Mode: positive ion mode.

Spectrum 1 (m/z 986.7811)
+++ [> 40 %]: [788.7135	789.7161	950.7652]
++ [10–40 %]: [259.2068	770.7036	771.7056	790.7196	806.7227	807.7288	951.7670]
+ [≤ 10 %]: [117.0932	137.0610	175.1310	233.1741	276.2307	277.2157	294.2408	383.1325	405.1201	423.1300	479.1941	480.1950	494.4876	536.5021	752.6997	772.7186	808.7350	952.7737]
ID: Neutral losses: 2 H2O to 950.7652, C6H12O6 to 806.7227. tR 17.6 min.

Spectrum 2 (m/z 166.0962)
+++ [> 40 %]: [124.0865 [C6H10N3+]	166.0970 [precursor]]
++ [10–40 %]: [125.0718 [C6H9N2O+]	125.0819]
+ [≤ 10 %]: [83.0834	87.0468	95.0372	107.0614 [C6H7N2+]	123.0770	123.9082	143.0445	148.0838	149.0256	149.0894]
ID: C8H12N3O+; most likely C8H11N3O as [M+H]+. No structure assigned. Confidence 0.85. tR 17.5 min.
Candidates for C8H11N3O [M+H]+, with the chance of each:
CC(=O)Nc1ccc(C)c(N)n1 (in silico), p=0.08
CC(=O)Nc1cc(C)cc(N)n1 (in silico), p=0.04
CC(=O)Nc1nc(N)ccc1C (in silico), p=0.03
not listed, p=0.85

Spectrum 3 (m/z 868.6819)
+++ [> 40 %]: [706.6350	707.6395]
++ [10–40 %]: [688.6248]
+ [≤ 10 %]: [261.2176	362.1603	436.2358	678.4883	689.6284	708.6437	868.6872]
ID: Neutral losses: C6H10O5 to 706.6350, C6H12O6 to 688.6248. tR 17.5 min.

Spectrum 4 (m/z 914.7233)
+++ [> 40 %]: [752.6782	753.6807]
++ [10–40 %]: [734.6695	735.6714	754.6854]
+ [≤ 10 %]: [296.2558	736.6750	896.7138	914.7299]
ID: Ion formula probably C57H97NNaO6+. This ion alone may not settle the call. Confidence 0.88. tR 17.5 min.

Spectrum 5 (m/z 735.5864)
+++ [> 40 %]: [391.2574 [C22H35N2O4+]	521.3937 [C30H53N2O5+]	735.5872 [precursor]]
++ [10–40 %]: [392.2606	409.2692 [C22H37N2O5+]	522.3986	605.4530 [C35H61N2O6+]]
+ [≤ 10 %]: [191.1813	257.2252 [C19H29+]	279.1330 [C14H19N2O4+]	297.1483	327.2260	329.2481	363.1904	363.2633	391.3278	409.3791	410.2680	410.3824	493.3264 [C27H45N2O6+]	523.3927 [C31H55O6+]	577.4492 [C35H61O6+]	606.4550	623.4562 [C35H63N2O7+]	624.4639	633.5228 [C38H69N2O5+]	651.5297	652.5324 [C42H70NO4+]]
ID: Ion formula probably C43H79N2O7+. Confidence 0.70. tR 17.4 min.

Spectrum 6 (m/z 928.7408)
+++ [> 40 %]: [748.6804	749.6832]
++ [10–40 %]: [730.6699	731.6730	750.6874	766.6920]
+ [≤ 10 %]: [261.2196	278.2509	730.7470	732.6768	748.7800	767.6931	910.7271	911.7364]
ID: Neutral losses: C6H10O5 to 766.6920, C6H12O6 to 748.6804. tR 17.6 min.

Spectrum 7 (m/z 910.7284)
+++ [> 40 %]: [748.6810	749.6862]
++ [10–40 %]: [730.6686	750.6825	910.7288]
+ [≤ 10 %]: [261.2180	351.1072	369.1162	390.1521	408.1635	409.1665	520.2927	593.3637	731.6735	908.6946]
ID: Neutral losses: C6H10O5 to 748.6810, C6H12O6 to 730.6686. tR 17.7 min.

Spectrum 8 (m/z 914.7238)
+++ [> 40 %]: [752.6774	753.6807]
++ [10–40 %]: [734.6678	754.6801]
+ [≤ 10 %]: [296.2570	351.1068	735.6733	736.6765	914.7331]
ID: Ion formula probably C57H97NNaO6+. This ion alone may not settle the call. Confidence 0.88. tR 17.5 min.

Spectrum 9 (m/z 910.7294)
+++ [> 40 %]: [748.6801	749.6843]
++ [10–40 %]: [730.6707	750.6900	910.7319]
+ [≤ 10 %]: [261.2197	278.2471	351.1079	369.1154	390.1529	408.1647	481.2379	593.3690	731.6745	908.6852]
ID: Neutral losses: C6H10O5 to 748.6801, C6H12O6 to 730.6707. tR 17.7 min.

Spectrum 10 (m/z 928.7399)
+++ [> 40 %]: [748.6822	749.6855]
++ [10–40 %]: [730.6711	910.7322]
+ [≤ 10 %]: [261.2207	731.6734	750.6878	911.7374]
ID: Neutral losses: H2O to 910.7322, C6H12O6 to 748.6822. tR 17.7 min.

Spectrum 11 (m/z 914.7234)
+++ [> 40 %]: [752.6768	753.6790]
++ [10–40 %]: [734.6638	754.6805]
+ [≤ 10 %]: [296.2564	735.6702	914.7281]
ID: Ion formula probably C57H97NNaO6+. This ion alone may not settle the call. Confidence 0.89. tR 17.5 min.

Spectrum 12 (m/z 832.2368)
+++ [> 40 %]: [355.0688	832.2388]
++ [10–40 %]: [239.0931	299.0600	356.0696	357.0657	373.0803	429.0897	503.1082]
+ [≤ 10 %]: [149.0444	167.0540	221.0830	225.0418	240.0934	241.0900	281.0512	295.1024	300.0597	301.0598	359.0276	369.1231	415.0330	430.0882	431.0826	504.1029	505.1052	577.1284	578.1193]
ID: Reads as siloxane background ion. Confidence 0.95. tR 17.7 min.

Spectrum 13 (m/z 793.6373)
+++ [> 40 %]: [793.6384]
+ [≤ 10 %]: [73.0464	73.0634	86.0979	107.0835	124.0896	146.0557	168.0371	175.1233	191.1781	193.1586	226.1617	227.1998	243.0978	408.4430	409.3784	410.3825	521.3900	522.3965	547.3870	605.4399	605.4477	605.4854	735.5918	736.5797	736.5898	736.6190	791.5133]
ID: Fragments with one fitting formula: 86.0979 C5H12N+. tR 17.4 min.

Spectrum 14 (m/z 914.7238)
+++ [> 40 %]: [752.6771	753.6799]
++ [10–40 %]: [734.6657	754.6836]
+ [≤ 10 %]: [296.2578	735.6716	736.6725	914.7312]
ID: Ion formula probably C57H97NNaO6+. This ion alone may not settle the call. Confidence 0.89. tR 17.5 min.

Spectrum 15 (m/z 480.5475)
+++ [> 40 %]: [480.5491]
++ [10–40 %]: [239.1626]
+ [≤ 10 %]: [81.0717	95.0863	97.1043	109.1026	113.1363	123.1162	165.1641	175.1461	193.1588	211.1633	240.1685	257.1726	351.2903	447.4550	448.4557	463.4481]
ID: Fragments with one fitting formula: 165.1641 C12H21+, 109.1026 C8H13+, 95.0863 C7H11+. tR 17.6 min.

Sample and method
Organism or sample type: Euphorbia fiherenensis
MS platform: Maxis II q-TOF
Preparation in this study: Plant extracts analysed on a Maxis II q-TOF with MS2 acquisition; solvent blanks and pooled QC injections interspersed.
This injection: material: trunk
Data set: Various plant parts
